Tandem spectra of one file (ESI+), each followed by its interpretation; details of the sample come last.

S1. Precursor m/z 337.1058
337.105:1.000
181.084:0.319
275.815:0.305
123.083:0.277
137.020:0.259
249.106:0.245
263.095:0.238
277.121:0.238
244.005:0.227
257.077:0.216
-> Composition C18H18NaO5+; not identified further. Another ion of the same compound would help confirm this. Some main peaks are unassigned, so the spectrum may be mixed. Observed at 0.9 min.

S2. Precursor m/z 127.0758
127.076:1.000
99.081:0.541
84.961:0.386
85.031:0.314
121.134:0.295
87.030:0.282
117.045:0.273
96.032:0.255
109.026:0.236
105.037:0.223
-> Composition C7H11O2+; not identified further. Observed at 0.9 min.

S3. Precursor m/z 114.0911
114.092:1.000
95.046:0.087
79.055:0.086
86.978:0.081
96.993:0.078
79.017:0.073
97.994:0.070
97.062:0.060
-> Best ion formula, uncertain: C6H12NO+. Observed at 0.9 min.

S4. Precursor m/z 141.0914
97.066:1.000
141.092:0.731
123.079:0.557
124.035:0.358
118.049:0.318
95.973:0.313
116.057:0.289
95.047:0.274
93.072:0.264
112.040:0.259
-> Best ion formula, uncertain: C8H13O2+. Observed at 0.9 min.

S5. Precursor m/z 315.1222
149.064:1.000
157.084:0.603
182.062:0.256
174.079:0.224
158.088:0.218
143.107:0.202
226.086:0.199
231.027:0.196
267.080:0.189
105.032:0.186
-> Best ion formula, uncertain: C18H19O5+. A better scan would help confirm this. Some main peaks are unassigned, so the spectrum may be mixed. Observed at 1.0 min.

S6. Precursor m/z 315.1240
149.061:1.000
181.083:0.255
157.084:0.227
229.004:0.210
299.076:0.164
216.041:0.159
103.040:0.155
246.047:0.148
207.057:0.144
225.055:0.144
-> Best ion formula, uncertain: C18H19O5+. Some main peaks are unassigned, so the spectrum may be mixed. Observed at 1.0 min.

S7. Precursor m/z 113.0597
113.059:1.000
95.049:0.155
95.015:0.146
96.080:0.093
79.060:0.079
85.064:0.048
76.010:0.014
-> Ion C6H9O2+, likely [M+H]+ of C6H8O2; structure open. Observed at 1.0 min.

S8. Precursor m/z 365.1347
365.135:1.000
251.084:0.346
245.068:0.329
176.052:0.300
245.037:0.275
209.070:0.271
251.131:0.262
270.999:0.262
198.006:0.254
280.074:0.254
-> Best ion formula, uncertain: C20H22NaO5+. Another ion of the same compound would help confirm this. Some main peaks are unassigned, so the spectrum may be mixed. Observed at 1.0 min.

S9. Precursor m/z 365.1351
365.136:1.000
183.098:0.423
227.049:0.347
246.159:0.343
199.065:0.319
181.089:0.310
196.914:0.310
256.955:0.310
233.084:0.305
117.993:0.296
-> Best ion formula, uncertain: C20H22NaO5+. Another ion of the same compound would help confirm this. Some main peaks are unassigned, so the spectrum may be mixed. Observed at 1.0 min.

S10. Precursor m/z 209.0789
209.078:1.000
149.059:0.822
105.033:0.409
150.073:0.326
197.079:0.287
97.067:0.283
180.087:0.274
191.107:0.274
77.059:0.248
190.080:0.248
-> Best ion formula, uncertain: C9H14NaO4+. Some main peaks are unassigned, so the spectrum may be mixed. Observed at 1.0 min.

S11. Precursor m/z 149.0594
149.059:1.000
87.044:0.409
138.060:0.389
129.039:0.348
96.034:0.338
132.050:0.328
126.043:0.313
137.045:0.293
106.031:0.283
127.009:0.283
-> Best ion formula, uncertain: C9H9O2+. A better scan would help confirm this. Some main peaks are unassigned, so the spectrum may be mixed. Observed at 1.0 min.

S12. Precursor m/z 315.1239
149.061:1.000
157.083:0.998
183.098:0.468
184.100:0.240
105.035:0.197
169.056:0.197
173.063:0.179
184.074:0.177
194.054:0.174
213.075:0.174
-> Best ion formula, uncertain: C18H19O5+. A better scan would help confirm this. Some main peaks are unassigned, so the spectrum may be mixed. Observed at 1.1 min.

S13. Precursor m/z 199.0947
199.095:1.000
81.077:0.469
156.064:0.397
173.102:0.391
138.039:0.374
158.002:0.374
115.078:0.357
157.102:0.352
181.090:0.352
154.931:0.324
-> Best ion formula, uncertain: C8H16NaO4+. Another ion of the same compound would help confirm this. Some main peaks are unassigned, so the spectrum may be mixed. Observed at 1.2 min.

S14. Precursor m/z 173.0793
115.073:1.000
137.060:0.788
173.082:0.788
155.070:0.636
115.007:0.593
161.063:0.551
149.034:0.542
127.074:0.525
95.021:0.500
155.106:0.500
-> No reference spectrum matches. Formula: undetermined. Losses from the precursor: CH2O2 to 127.074. Observed at 1.2 min.

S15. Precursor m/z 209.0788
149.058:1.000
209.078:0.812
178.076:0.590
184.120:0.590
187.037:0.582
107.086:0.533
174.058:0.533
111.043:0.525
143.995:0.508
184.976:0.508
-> Best ion formula, uncertain: C9H14NaO4+. Another ion of the same compound would help confirm this. Some main peaks are unassigned, so the spectrum may be mixed. Observed at 1.2 min.

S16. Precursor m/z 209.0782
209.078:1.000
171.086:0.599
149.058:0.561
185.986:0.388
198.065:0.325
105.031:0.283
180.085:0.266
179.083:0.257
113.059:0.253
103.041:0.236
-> Best ion formula, uncertain: C9H14NaO4+. Another ion of the same compound would help confirm this. Some main peaks are unassigned, so the spectrum may be mixed. Observed at 1.2 min.

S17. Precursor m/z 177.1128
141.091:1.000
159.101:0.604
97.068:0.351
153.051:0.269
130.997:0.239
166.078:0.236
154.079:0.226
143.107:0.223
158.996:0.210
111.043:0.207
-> Best ion formula, uncertain: C8H17O4+. Some main peaks are unassigned, so the spectrum may be mixed. Observed at 1.2 min.

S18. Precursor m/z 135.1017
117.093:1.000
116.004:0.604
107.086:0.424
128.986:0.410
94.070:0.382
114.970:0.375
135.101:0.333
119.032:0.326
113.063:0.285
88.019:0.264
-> Best ion formula, uncertain: C6H15O3+. Some main peaks are unassigned, so the spectrum may be mixed. Observed at 1.2 min.

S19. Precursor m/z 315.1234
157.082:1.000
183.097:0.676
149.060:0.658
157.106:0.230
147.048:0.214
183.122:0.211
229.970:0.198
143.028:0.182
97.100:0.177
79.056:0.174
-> Best ion formula, uncertain: C18H19O5+. A better scan would help confirm this. Some main peaks are unassigned, so the spectrum may be mixed. Observed at 1.3 min.

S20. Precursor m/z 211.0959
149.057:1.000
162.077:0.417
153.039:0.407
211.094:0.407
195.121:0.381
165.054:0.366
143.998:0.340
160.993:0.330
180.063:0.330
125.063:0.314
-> Composition C11H15O4+; not identified further. A better scan would help confirm this. Some main peaks are unassigned, so the spectrum may be mixed. Observed at 1.3 min.

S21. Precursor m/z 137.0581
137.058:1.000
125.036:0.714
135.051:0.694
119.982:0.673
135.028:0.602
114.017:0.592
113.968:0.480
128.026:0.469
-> Best ion formula, uncertain: C6H10NaO2+. Another ion of the same compound would help confirm this. Observed at 1.3 min.

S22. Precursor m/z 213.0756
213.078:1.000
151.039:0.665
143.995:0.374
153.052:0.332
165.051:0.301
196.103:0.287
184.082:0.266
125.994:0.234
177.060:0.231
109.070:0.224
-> Best ion formula, uncertain: C10H13O5+. Some main peaks are unassigned, so the spectrum may be mixed. Observed at 1.4 min.

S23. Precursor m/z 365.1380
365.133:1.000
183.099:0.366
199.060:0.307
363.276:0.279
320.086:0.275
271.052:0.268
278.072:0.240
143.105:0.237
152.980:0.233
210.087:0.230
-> Best ion formula, uncertain: C20H22NaO5+. Another ion of the same compound would help confirm this. Some main peaks are unassigned, so the spectrum may be mixed. Observed at 1.4 min.

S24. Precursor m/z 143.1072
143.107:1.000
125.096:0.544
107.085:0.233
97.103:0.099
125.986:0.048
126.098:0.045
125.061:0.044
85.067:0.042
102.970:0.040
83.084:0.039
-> Ion C8H15O2+, likely [M+H]+ of C8H14O2; structure open. A better scan would help confirm this. Observed at 1.4 min.
Ranked candidates for C8H14O2 [M+H]+: gamma-Octanolactone, CCCCC1CCC(=O)O1 0.09; 3,6-Octanedione, CCC(=O)CCC(=O)CC 0.04; 6-methylheptane-2,5-dione, CC(=O)CCC(=O)C(C)C 0.03; 3-methylheptane-2,6-dione, CC(=O)CCC(C)C(C)=O 0.03; 2,5-Octanedione, CCCC(=O)CCC(C)=O 0.03; not listed 0.78

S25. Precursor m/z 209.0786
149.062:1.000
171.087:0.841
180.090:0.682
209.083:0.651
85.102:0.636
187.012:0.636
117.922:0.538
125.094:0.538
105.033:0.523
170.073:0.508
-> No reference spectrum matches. Formula: undetermined. Fragments with one fitting formula: 85.102 C6H13+. Observed at 1.4 min.

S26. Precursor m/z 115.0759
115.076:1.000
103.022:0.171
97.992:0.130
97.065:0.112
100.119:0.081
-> Ion C6H11O2+, likely [M+H]+ of C6H10O2; structure open. Observed at 1.4 min.

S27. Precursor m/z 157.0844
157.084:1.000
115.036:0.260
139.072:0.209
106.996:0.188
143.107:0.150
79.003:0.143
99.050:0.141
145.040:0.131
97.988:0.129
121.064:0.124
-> Best ion formula, uncertain: C6H14NaO3+. Another ion of the same compound would help confirm this. Observed at 1.5 min.

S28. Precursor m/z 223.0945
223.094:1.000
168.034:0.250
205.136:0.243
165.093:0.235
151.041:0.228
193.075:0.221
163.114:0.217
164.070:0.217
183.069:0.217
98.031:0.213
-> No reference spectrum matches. Formula: undetermined. Observed at 1.5 min.

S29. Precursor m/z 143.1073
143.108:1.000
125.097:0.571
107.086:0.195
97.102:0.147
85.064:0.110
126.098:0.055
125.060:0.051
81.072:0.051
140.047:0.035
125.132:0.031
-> Composition C8H15O2+; not identified further. A better scan would help confirm this. Observed at 1.5 min.
Ranked candidates for C8H14O2 [M+H]+: CCCC1CCCC(=O)O1 0.21; 5,7-dimethyloxepan-2-one, CC1CCC(=O)OC(C)C1 0.08; 4,6-dimethyloxepan-2-one, CC1COC(=O)CC(C)C1 0.07; not listed 0.64

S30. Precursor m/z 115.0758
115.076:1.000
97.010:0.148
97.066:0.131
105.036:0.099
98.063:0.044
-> Ion C6H11O2+, likely [M+H]+ of C6H10O2; structure open. Observed at 1.5 min.

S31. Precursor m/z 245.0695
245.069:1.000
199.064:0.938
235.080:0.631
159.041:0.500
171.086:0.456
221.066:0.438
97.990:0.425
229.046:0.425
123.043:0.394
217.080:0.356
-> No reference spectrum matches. Formula: undetermined. Losses from the precursor: CH2O2 to 199.064. Observed at 1.5 min.

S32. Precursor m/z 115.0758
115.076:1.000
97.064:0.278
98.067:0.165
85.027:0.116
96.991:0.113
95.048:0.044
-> Ion C6H11O2+, likely [M+H]+ of C6H10O2; structure open. Observed at 1.5 min.
Ranked candidates for C6H10O2 [M+H]+: Gamma-Caprolactone, CCC1CCC(=O)O1 0.26; 5-methyloxolane-2-carbaldehyde, CC1CCC(C=O)O1 0.03; not listed 0.71

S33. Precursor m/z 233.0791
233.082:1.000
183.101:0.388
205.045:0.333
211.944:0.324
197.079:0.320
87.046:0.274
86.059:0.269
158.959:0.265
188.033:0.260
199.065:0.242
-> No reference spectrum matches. Formula: undetermined. Fragments with one fitting formula: 86.059 C4H8NO+. Observed at 1.5 min.

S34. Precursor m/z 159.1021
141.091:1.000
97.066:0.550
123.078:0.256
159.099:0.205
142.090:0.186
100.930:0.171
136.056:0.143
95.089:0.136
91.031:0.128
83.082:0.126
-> Composition C8H15O3+; not identified further. Observed at 1.6 min.

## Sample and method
Source: Homo sapiens
Instrument: maXis (Bruker Daltonics maXis series)
Study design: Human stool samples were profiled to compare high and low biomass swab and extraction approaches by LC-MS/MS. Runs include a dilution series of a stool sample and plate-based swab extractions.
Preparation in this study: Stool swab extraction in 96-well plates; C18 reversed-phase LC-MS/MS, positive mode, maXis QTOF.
Material: human stool
Study: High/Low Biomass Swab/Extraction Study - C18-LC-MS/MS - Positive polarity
